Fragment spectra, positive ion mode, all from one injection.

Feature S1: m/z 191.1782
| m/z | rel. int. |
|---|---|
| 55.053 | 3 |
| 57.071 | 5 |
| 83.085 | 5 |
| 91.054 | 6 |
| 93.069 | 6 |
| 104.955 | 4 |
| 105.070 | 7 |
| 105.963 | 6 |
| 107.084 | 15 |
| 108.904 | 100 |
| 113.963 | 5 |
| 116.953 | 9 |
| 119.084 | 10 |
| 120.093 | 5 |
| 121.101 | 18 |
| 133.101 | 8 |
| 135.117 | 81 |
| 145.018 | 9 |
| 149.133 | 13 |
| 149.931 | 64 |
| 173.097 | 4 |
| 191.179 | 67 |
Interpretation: Ion formula C14H23+; adduct and structure open. RT = 480 s

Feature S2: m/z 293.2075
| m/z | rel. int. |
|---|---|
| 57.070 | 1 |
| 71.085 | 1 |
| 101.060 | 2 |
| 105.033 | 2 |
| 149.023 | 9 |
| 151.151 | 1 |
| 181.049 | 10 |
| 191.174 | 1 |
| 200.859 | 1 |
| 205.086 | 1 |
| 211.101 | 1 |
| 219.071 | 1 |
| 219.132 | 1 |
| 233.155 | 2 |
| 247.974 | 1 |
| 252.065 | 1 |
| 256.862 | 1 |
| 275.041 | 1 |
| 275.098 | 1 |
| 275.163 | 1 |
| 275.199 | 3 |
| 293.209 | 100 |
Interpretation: By mass alone: 101.060 C5H9O2+, 71.085 C5H11+, 57.070 C4H9+. Formula: undetermined. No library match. RT = 480 s

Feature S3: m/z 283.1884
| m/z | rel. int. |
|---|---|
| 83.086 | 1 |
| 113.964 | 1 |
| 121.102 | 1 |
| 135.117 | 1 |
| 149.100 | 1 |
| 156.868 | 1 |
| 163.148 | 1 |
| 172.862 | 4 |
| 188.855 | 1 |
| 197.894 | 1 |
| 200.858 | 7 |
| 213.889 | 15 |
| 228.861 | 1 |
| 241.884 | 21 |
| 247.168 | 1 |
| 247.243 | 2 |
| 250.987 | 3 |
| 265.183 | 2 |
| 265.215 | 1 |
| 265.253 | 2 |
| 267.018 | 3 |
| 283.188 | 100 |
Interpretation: Best ion formula, uncertain: C16H27O4+. The call may need more than this one scan. RT = 482 s

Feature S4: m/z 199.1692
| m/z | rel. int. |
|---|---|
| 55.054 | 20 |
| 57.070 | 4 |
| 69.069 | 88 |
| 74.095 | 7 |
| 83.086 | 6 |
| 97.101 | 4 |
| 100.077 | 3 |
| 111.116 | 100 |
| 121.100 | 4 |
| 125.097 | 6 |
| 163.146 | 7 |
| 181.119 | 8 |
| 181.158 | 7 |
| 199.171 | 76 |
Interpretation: Formula candidates: C12H23O2+, score 0.91. Under C12H23O2+: peaks explained: 181.158 C12H21O+, 125.097 C8H13O+, 111.116 C8H15+, 97.101 C7H13+, 83.086 C6H11+, 69.069 C5H9+, 57.070 C4H9+, 55.054 C4H7+. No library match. RT = 485 s

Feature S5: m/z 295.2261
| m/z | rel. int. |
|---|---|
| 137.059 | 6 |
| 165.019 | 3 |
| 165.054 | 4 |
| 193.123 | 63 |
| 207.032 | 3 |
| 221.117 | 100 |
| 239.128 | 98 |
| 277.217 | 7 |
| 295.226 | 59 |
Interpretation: Best ion formula, uncertain: C18H31O3+. This ion alone may not settle the call. Much of the strong signal is not assigned to this ion. RT = 485 s

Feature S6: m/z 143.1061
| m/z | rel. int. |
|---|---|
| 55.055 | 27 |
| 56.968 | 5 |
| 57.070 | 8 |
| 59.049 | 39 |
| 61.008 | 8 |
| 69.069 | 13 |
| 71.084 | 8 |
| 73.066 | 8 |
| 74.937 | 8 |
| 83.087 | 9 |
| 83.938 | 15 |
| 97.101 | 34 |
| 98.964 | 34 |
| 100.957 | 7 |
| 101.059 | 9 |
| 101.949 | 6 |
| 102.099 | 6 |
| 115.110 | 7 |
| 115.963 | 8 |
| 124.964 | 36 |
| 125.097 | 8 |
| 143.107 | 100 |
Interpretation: Ion formula C8H15O2+; adduct and structure open. RT = 487 s

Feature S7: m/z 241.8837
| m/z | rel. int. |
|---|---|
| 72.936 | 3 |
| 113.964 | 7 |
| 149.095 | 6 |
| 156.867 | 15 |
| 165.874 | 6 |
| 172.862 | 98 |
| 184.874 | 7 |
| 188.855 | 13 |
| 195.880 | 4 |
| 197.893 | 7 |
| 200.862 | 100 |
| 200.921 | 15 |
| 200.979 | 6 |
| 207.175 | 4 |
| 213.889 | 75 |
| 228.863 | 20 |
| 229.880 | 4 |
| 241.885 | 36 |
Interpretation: Likely inorganic or metal-containing ion. RT = 487 s

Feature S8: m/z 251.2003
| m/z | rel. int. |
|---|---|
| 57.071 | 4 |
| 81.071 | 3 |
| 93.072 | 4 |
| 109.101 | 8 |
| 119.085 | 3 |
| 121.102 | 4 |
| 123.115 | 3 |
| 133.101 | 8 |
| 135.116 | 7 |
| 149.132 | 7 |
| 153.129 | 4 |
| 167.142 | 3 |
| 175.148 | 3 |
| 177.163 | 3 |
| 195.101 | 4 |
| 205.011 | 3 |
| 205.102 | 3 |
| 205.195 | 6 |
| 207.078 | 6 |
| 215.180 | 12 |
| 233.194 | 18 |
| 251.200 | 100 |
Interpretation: Ion formula C16H27O2+; adduct and structure open. RT = 489 s.
Peaks:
  m/z 251.200 C16H27O2+ (precursor)
  m/z 215.180 C16H23+ loss of 2 H2O
  m/z 205.195 C15H25+ loss of CH2O2
  m/z 177.163 C13H21+ loss of C3H6O2
  m/z 175.148 C13H19+ loss of C3H8O2
  m/z 167.142 C11H19O+ loss of C5H8O
  m/z 149.132 C11H17+
  m/z 135.116 C10H15+
  m/z 133.101 C10H13+
  m/z 121.102 C9H13+
  m/z 119.085 C9H11+
  m/z 109.101 C8H13+
  m/z 81.071 C6H9+
Possible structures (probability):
  16% Sclareolide, CC1(C)CCCC2(C)C1CCC1(C)OC(=O)CC12 as [M+H]+
  9% CC1CC2C(C)(C)CCCC2(C)C2CC(=O)OC12 as [M+H]+
  6% CC12CC(O)C3C(C)(C)C(O)CCC3(C)C1CCO2 as [M+H-H2O]+
  69% not listed

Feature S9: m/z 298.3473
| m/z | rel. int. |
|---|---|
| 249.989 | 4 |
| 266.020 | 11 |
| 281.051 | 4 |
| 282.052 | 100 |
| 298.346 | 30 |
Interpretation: Best ion formula, uncertain: C20H44N+. Much of the strong signal is not assigned to this ion. RT = 490 s

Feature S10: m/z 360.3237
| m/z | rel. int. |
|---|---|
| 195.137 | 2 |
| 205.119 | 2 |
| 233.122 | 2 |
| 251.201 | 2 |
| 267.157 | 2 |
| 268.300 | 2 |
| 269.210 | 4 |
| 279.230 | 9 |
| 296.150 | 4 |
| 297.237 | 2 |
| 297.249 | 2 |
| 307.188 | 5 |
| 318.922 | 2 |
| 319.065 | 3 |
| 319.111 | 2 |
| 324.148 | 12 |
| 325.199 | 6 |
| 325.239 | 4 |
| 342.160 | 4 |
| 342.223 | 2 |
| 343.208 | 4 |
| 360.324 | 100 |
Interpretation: Best ion formula, uncertain: C22H43NNaO+. This ion alone may not settle the call. RT = 493 s

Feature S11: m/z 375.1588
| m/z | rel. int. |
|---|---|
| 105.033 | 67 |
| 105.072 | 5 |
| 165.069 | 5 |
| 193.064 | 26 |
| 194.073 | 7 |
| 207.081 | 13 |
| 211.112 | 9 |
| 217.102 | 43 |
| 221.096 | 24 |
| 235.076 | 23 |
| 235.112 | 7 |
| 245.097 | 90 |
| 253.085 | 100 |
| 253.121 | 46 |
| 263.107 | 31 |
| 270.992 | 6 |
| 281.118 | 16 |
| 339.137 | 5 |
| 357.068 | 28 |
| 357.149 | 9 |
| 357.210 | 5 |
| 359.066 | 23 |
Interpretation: Formula candidates: C24H23O4+, score 0.88. Under C24H23O4+: peaks explained: 357.149 C24H21O3+, 339.137 C24H19O2+, 281.118 C18H17O3+, 263.107 C18H15O2+, 253.121 C17H17O2+, 253.085 C16H13O3+, 245.097 C18H13O+, 235.112 C17H15O+, 235.076 C16H11O2+, 221.096 C16H13O+, 217.102 C17H13+, 211.112 C15H15O+, 207.081 C15H11O+, 193.064 C14H9O+, 165.069 C13H9+, 105.033 C7H5O+. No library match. RT = 494 s

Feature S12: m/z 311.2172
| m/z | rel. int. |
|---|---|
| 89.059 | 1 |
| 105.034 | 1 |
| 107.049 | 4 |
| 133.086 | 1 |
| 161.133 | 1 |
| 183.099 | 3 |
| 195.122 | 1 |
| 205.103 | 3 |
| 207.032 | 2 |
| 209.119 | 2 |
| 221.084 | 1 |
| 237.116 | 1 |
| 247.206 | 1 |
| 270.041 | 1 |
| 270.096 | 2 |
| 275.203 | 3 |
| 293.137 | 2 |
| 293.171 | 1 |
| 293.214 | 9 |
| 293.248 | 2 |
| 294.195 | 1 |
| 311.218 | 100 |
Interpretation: By mass alone: 161.133 C12H17+, 89.059 C4H9O2+. Formula: undetermined. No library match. RT = 496 s

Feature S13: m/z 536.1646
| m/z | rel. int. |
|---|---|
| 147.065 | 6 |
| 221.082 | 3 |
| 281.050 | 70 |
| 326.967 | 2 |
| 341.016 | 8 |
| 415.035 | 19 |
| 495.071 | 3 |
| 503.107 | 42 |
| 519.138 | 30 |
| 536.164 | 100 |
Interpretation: Likely siloxane background ion. RT = 501 s

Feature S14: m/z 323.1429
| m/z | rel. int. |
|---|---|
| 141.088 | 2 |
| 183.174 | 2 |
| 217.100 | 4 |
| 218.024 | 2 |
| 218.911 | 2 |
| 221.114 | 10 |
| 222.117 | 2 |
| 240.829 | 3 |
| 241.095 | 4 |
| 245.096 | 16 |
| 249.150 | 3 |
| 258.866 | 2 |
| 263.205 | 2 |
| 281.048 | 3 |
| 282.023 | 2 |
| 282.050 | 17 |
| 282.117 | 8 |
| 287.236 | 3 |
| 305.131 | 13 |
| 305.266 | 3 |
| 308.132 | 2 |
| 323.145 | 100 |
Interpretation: Precursor loses H2O to 305.131, C6H6 to 245.096. Formula: undetermined. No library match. RT = 502 s

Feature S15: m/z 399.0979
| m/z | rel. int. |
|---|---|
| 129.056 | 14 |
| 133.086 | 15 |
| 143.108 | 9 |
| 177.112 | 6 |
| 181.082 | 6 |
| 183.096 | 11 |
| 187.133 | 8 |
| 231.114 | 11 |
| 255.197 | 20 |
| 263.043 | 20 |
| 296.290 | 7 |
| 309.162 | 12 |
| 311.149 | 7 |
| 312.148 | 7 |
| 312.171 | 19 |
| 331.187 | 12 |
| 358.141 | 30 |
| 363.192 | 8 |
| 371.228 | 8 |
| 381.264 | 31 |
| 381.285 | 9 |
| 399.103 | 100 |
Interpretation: By mass alone: 143.108 C8H15O2+. Formula: undetermined. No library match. RT = 503 s

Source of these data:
Organism or sample type: Escherichia coli
Acquired on: TripleTOF 6600
Time: 24 h (stationary phase)
Strain: W3110
Title: Multi-omics of E coli W3110 microbeMASST submission
Keywords: Lipidome, Metabolome, Growth phase, E. coli W3110
